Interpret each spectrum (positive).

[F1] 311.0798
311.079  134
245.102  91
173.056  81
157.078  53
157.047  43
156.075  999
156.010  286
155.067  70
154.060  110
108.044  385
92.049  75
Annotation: Likely Sulfadimethoxine, COc1cc(NS(=O)(=O)c2ccc(N)cc2)nc(OC)n1 (C12H14N4O4S, [M+H]+). Eluted at 4.4 min.

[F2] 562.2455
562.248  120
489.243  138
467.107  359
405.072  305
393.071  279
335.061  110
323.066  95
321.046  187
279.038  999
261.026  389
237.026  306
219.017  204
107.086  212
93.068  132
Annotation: By mass alone: 107.086 C8H11+. No formula scored well. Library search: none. Eluted at 5.0 min.

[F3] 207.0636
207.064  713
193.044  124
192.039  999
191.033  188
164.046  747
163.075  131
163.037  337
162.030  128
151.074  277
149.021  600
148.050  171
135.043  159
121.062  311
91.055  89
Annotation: Neutral losses: CO2 to 163.075, C3H2O3 to 121.062. By mass alone: 91.055 C7H7+. No formula scored well. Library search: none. Eluted at 5.1 min.

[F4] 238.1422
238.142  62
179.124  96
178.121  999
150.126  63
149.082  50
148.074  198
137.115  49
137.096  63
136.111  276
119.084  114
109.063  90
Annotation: Ion formula probably C13H20NO3+. A better scan would help confirm this. Eluted at 5.4 min.

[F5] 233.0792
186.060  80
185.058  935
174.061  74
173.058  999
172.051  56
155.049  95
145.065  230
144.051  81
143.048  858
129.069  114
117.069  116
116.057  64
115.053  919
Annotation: Composition C13H13O4+; not identified further. A better scan would help confirm this. Eluted at 6.3 min.

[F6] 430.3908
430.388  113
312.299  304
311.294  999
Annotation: [M]+ of C25H52NO4; a weak lead is bis(2-hydroxyethyl)-methyl-(2-octadecanoyloxyethyl)azanium, CCCCCCCCCCCCCCCCCC(=O)OCC[N+](C)(CCO)CCO or something close to it. Eluted at 8.0 min.
Annotated peaks: 430.388 C25H52NO4+ (precursor); 311.294 C20H39O2+
Structure candidates, most likely first: bis(2-hydroxyethyl)-methyl-(2-octadecanoyloxyethyl)azanium, CCCCCCCCCCCCCCCCCC(=O)OCC[N+](C)(CCO)CCO as [M]+, p=0.62; 2-(2-prop-2-enoxyethoxy)ethyl octadecanoate, C=CCOCCOCCOC(=O)CCCCCCCCCCCCCCCCC as [M+NH4]+, p=0.04; 2-[2-[2-(methylamino)ethoxy]ethoxy]ethyl octadecanoate, CCCCCCCCCCCCCCCCCC(=O)OCCOCCOCCNC as [M+H]+, p=0.03; other, p=0.31

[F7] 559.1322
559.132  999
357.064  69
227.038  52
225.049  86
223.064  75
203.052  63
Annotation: Likely siloxane background ion. A better scan would help confirm this. Eluted at 9.0 min.

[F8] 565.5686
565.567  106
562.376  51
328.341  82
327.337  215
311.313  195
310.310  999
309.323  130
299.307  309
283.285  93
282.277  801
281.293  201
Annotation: [M+H]+ of C36H72N2O2; a weak lead is N-[2-(hexadecanoylamino)ethyl]octadecanamide, CCCCCCCCCCCCCCCCCC(=O)NCCNC(=O)CCCCCCCCCCCCCCC or something close to it. Eluted at 9.0 min.
Annotated peaks: 565.567 C36H73N2O2+ (precursor); 327.337 C20H43N2O+; 310.310 C20H40NO+; 299.307 C18H39N2O+; 282.277 C18H36NO+
Structure candidates for C36H72N2O2 [M+H]+, most likely first: N-[2-(hexadecanoylamino)ethyl]octadecanamide, CCCCCCCCCCCCCCCCCC(=O)NCCNC(=O)CCCCCCCCCCCCCCC, p=0.43; other, p=0.57

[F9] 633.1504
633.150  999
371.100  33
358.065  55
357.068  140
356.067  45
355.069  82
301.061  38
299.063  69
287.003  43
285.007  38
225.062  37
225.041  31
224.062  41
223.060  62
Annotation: Likely siloxane background ion. Eluted at 9.5 min.

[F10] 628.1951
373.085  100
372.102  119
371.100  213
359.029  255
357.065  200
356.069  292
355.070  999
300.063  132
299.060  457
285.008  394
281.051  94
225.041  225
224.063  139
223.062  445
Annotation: Likely siloxane background ion. Eluted at 9.5 min.

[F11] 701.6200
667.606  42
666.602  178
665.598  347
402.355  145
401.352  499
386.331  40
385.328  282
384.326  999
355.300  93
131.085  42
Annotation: Ion formula probably C44H81N2O4+. Eluted at 9.6 min.
Annotated peaks: 666.602 C44H78N2O2+•; 665.598 C44H77N2O2+ (2 H2O lost); 401.352 C26H45N2O+; 384.326 C26H42NO+; 355.300 C25H39O+; 131.085 C10H11+
Structure candidates for C44H80N2O4 [M+H]+, most likely first: CCCCCCC(O)CCCCCCCCCCC(=O)NCc1cccc(CNC(=O)CCCCCCCCCCC(O)CCCCCC)c1, p=0.28; CCCCCCC(O)CCCCCCCCCCC(=O)NCc1ccc(CNC(=O)CCCCCCCCCCC(O)CCCCCC)cc1, p=0.17; CCCCCCCC(O)CCCCCCCCCC(=O)NCc1cccc(CNC(=O)CCCCCCCCCC(O)CCCCCCC)c1, p=0.03; other, p=0.52

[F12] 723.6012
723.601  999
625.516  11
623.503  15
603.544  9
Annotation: Likely formula C44H80N2O4 ([M+Na]+, ion C44H80N2NaO4+). Another ion of the same compound would help confirm this. Eluted at 9.6 min.
Annotated peaks: 723.601 C44H80N2NaO4+ (precursor); 623.503 C39H68NaO4+

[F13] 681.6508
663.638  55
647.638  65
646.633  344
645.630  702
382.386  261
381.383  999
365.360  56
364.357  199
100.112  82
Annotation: [M+H]+ of C42H84N2O4; a weak lead is CCCCCCC(O)CCCCCCCCCCC(=O)NCCCCCCNC(=O)CCCCCCCCCCC(O)CCCCCC or something close to it. Eluted at 9.6 min.
Annotated peaks: 663.638 C42H83N2O3+ (H2O lost); 645.630 C42H81N2O2+ (2 H2O lost); 381.383 C24H49N2O+; 364.357 C24H46NO+; 100.112 C6H14N+
Structure candidates for C42H84N2O4 [M+H]+, most likely first: CCCCCCC(O)CCCCCCCCCCC(=O)NCCCCCCNC(=O)CCCCCCCCCCC(O)CCCCCC, p=0.51; CCCCCCCCC(O)CCCCCCCCC(=O)NCCCCCCNC(=O)CCCCCCCCC(O)CCCCCCCC, p=0.04; other, p=0.45

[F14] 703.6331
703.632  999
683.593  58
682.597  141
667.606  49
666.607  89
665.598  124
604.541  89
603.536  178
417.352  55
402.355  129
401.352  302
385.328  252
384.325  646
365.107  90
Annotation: [M+H]+ of C44H82N2O4; a weak lead is CCCCCCCCC=CCCCCCCCC(=O)OCC(CN1CCN(C)CC1)OC(=O)CCCCCCCC=CCCCCCCCC or something close to it. A better scan would help confirm this. Eluted at 9.7 min.
Annotated peaks: 703.632 C44H83N2O4+ (precursor); 666.607 C44H78N2O2+•; 603.536 C39H71O4+; 401.352 C26H45N2O+; 384.325 C26H42NO+
Structure candidates for C44H82N2O4 [M+H]+, most likely first: CCCCCCCCC=CCCCCCCCC(=O)OCC(CN1CCN(C)CC1)OC(=O)CCCCCCCC=CCCCCCCCC, p=0.64; other, p=0.36

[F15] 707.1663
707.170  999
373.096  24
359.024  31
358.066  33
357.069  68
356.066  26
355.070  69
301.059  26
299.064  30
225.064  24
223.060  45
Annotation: Likely siloxane background ion. A better scan would help confirm this. Eluted at 10.0 min.

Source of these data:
Source given for the study: food metagenome
Mass spectrometer: maXis
Extract: ethanol-water
Material: food
Method: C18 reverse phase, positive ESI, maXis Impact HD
Project: GFOP - Food - Plate1-26;28
